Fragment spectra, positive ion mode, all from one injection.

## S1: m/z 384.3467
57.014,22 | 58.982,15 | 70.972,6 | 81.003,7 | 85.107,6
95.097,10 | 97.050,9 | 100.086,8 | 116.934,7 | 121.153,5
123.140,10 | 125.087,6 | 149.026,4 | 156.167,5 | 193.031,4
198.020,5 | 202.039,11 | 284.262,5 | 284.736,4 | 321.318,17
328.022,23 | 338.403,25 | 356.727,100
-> No confident match or formula. Eluted at 37.0 min.

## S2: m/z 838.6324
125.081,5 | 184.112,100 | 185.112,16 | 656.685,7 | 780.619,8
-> C48H89NO8P+; most likely C48H88NO8P as [M+H]+. No structure assigned. Eluted at 37.0 min.
Annotated peaks: 184.112: C13H14N+

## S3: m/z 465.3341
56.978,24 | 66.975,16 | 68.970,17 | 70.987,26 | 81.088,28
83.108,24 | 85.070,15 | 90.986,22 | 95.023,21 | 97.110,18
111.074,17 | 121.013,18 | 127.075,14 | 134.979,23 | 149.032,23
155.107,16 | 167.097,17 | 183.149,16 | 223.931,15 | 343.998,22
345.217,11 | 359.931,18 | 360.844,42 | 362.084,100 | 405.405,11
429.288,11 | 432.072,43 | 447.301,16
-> Not annotated. Eluted at 36.9 min.

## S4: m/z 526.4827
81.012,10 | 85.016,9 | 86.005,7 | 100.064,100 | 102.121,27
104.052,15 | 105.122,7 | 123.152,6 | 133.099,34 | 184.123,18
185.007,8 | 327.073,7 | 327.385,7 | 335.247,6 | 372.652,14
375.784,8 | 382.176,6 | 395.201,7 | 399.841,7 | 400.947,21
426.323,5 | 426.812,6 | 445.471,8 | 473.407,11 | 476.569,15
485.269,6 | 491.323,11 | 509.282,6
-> Tentative composition C32H64NO4+. Some main peaks are unassigned, so the spectrum may be mixed. Eluted at 37.2 min.

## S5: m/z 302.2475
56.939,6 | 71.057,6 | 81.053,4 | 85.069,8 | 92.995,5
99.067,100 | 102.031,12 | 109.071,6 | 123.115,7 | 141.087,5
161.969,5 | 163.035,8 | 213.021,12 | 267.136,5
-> Tentative composition C20H32NO+. Eluted at 37.1 min.

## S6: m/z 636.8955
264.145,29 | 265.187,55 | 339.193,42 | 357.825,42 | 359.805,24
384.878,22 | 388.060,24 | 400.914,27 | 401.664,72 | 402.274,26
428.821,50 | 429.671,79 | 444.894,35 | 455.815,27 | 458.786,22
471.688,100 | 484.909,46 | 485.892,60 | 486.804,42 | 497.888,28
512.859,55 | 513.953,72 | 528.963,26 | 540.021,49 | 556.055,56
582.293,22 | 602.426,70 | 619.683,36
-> Reads as inorganic or metal-containing ion. Eluted at 37.1 min.

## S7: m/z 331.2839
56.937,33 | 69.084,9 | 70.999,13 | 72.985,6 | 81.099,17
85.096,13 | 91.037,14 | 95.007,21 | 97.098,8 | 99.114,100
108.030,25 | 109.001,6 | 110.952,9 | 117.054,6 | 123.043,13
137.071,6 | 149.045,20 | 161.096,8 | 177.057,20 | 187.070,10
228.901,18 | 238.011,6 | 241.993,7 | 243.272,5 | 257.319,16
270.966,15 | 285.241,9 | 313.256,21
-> Tentative composition C19H39O4+. Some main peaks are unassigned, so the spectrum may be mixed. Eluted at 37.1 min.

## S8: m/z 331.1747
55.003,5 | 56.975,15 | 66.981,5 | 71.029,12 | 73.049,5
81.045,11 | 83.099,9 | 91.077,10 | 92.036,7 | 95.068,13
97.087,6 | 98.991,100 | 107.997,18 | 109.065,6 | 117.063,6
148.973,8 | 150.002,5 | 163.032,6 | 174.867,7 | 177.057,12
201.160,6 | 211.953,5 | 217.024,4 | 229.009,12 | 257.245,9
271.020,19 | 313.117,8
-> Unknown. Eluted at 37.2 min.

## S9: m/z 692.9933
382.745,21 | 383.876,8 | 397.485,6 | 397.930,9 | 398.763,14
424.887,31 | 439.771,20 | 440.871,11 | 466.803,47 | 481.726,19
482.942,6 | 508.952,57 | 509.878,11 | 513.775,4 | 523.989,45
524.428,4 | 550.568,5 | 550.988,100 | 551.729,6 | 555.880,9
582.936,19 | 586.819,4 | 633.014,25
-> Reads as inorganic or metal-containing ion. Eluted at 37.2 min.

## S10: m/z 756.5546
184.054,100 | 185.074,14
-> Ion formula C42H79NO8P+; adduct and structure open. This scan alone may not settle the call. Some main peaks are unassigned, so the spectrum may be mixed. Eluted at 36.9 min.

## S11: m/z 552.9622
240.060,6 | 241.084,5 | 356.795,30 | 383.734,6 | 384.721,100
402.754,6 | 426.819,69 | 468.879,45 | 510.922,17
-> Reads as inorganic or metal-containing ion. Eluted at 37.1 min.

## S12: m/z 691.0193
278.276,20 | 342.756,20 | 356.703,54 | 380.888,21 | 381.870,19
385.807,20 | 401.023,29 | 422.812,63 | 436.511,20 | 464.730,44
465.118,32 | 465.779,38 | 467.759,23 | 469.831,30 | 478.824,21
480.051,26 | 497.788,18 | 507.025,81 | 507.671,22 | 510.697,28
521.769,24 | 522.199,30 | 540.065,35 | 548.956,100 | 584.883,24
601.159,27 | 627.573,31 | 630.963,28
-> Reads as inorganic or metal-containing ion. Eluted at 37.1 min.

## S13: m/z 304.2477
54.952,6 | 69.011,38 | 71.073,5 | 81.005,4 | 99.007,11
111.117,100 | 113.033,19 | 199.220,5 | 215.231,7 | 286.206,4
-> Not annotated. Eluted at 37.2 min.

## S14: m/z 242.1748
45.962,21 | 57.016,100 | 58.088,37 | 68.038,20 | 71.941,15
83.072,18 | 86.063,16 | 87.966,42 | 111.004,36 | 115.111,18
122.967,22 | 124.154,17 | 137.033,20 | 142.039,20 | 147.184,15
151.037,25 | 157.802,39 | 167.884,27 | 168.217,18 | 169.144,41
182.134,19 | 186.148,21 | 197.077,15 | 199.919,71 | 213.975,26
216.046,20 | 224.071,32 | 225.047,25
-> No confident match or formula. Eluted at 37.1 min.

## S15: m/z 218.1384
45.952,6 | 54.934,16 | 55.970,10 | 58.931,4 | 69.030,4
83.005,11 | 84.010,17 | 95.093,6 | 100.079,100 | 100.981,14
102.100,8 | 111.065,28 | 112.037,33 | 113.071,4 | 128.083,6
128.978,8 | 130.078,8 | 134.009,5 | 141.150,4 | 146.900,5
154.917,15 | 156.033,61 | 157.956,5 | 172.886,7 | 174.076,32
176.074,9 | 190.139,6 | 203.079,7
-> Tentative composition C10H20NO4+. Some main peaks are unassigned, so the spectrum may be mixed. Eluted at 37.0 min.

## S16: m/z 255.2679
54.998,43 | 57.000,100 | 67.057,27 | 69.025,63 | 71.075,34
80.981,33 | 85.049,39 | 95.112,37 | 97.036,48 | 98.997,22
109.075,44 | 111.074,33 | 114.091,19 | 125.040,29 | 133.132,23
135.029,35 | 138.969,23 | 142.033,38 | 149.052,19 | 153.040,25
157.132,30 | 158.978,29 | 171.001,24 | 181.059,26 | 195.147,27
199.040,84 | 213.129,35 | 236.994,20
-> No annotation. Eluted at 37.1 min.

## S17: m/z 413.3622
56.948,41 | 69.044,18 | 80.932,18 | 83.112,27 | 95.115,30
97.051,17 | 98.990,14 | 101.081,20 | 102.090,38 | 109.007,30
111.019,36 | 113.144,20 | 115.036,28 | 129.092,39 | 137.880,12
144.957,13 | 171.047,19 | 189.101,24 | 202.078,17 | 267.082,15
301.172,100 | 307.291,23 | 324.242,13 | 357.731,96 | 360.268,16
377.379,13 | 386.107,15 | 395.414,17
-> No annotation. Eluted at 37.2 min.

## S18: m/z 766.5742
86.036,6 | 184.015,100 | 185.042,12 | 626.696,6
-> Likely the lipid PC 36:3 (C44H82NO8P, [M+H-H2O]+). Eluted at 37.0 min.
Annotated peaks: 184.015: C7H7NO3P+

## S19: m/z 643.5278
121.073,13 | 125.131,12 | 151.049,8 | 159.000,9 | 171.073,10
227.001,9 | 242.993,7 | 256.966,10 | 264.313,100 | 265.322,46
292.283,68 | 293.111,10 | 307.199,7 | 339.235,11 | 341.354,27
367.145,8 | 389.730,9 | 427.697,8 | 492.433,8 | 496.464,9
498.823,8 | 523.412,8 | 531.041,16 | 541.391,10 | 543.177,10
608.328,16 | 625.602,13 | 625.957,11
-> Tentative composition C39H72NaO5+. This ion alone may not settle the call. Eluted at 37.0 min.

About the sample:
Organism or sample type: Homo sapiens
Instrument: Orbitrap Eclipse
Method: MS/MS in quadrupole linear ion trap
Material: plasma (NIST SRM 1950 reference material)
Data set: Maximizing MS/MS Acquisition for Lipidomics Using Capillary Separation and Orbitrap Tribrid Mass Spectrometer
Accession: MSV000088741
